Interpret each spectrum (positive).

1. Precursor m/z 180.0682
- +++ > 20 %: 105.034 [C7H5O+ (loss of C2H5NO2)]	180.069
- ++ 5–20 %: 160.024	106.036	131.980	152.074
Call: Composition C9H10NO3+; not identified further. A better scan would help confirm this. It comes off at 92 s.

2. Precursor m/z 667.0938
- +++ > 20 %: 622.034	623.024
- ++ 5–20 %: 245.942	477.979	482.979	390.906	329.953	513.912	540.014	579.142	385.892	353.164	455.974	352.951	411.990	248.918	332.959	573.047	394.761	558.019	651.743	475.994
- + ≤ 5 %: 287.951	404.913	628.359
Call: Mass differences fit C2H7N to 622.034. It comes off at 99 s.

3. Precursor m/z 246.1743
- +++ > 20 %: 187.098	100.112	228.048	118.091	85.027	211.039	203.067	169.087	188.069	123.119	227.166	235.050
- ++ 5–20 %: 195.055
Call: Tentative composition C12H24NO4+. A better scan would help confirm this. It comes off at 109 s.

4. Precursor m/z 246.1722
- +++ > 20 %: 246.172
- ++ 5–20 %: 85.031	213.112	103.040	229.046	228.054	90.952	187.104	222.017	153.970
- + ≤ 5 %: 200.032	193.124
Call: Tentative composition C12H24NO4+. A better scan would help confirm this. It comes off at 112 s.

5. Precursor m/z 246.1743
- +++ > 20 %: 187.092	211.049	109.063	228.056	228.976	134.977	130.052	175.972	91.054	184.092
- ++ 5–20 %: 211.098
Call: Tentative composition C12H24NO4+. A better scan would help confirm this. It comes off at 114 s.

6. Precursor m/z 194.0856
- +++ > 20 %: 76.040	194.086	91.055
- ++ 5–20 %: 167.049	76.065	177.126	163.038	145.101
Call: Ranked ion formulas (unconfirmed): C7H16NO3S+ (52% of fragment height). Top candidate: [M+H]+ of C7H15NO3S. Under C7H16NO3S+: fragment formulas: 91.055 C7H7+, 76.040 C2H6NO2+. It comes off at 119 s.

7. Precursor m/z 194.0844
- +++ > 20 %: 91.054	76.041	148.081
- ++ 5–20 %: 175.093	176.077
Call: Ranked ion formulas (unconfirmed): C10H12NO3+ (64% of fragment height); C7H16NO3S+ (81% of fragment height). Top candidate: [M+H]+ of C10H11NO3. Under C10H12NO3+: assigned ions: 91.054 C7H7+, 76.041 C2H6NO2+. It comes off at 122 s.

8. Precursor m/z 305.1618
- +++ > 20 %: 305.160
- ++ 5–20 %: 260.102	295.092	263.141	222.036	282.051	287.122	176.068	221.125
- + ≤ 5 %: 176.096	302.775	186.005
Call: Tentative composition C12H26NaO7+. Another ion of the same compound would help confirm this. It comes off at 126 s.

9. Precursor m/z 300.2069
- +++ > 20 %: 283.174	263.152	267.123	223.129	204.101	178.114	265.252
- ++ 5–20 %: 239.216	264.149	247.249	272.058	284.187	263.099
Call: Tentative composition C12H30NO7+. A better scan would help confirm this. Some main peaks are unassigned, so the spectrum may be mixed. It comes off at 126 s.

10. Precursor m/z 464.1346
- +++ > 20 %: 464.134 [precursor]	317.077	295.091	318.069	130.065	277.103	267.143	296.104	176.047	156.049	396.181	238.120
- ++ 5–20 %: 444.224	263.138	221.039	279.997	262.953	160.036	335.083 [C17H11N4O4+ (loss of C2H8N3NaO2)]	365.127 [C17H18N4NaO4+ (loss of C2HN3O2)]	394.787	296.755	386.166	225.080	281.088
Call: Tentatively folic acid, Nc1nc(=O)c2nc(CNc3ccc(C(=O)NC(CCC(=O)O)C(=O)O)cc3)cnc2[nH]1 or a related isomer (C19H19N7O6, [M+Na]+). It comes off at 131 s.
Ranked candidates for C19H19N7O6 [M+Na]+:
  folic acid, Nc1nc(=O)c2nc(CNc3ccc(C(=O)NC(CCC(=O)O)C(=O)O)cc3)cnc2[nH]1 (39%)
  Nc1nc(N)c2nc(COc3ccc(C(=O)NC(CCC(=O)O)C(=O)O)cc3)cnc2n1 (4%)
  Nc1ncc2nc(CNc3ccc(C(=O)NC(CCC(=O)O)C(=O)O)c(O)c3)cnc2n1 (in silico) (3%)
  none of these (54%)

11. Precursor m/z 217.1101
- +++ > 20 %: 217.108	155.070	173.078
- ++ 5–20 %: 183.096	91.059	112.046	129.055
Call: Composition C10H17O5+; not identified further. A better scan would help confirm this. It comes off at 132 s.

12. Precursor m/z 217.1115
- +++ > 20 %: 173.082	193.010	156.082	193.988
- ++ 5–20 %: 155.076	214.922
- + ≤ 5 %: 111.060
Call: Ranked ion formulas (unconfirmed): C11H13N4O+ (44% of fragment height). It comes off at 134 s.

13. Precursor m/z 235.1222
- +++ > 20 %: 217.108 [C10H17O5+ (loss of H2O)]	173.079
- ++ 5–20 %: 155.071 [C8H11O3+ (loss of C2H8O3)]	218.111	111.045 [C6H7O2+ (loss of C4H12O4)]	235.122	114.958	129.053	174.083	156.072	175.035
- + ≤ 5 %: 147.066 [C6H11O4+ (loss of C4H8O2)]	107.072 [C4H11O3+ (loss of C6H8O3)]	207.054
Call: Ion C10H19O6+, likely [M+H]+ of C10H18O6; structure open. A better scan would help confirm this. It comes off at 136 s.
Ranked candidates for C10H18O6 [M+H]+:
  bis(2-hydroxyethyl) hexanedioate, O=C(CCCCC(=O)OCCO)OCCO (21%)
  6-[2-(2-hydroxyethoxy)ethoxy]-6-oxohexanoic acid, O=C(O)CCCCC(=O)OCCOCCO (11%)
  none of these (68%)

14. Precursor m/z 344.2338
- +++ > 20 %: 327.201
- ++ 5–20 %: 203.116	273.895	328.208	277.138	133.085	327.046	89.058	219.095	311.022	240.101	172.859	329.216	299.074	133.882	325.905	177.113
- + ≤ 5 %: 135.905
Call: Tentative composition C14H34NO8+. A better scan would help confirm this. It comes off at 136 s.

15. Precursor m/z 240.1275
- +++ > 20 %: 240.125 [precursor]	194.120 [C11H16NO2+ (loss of CH2O2)]
- ++ 5–20 %: 195.119	222.115 [C12H16NO3+ (loss of H2O)]
- + ≤ 5 %: 152.074	223.036	127.057	170.792	163.141	196.138	199.976
Call: Tentative composition C12H18NO4+. A better scan would help confirm this. It comes off at 140 s.

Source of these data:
Species: Homo sapiens
Mass spectrometer: maXis
Study design: Cultures of human cells and their media were analysed by LC-MS on a maXis instrument.
Preparation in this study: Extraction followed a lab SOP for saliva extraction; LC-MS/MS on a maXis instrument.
Material: cell culture
Method: maXis
Study: Human cell cultures
Repository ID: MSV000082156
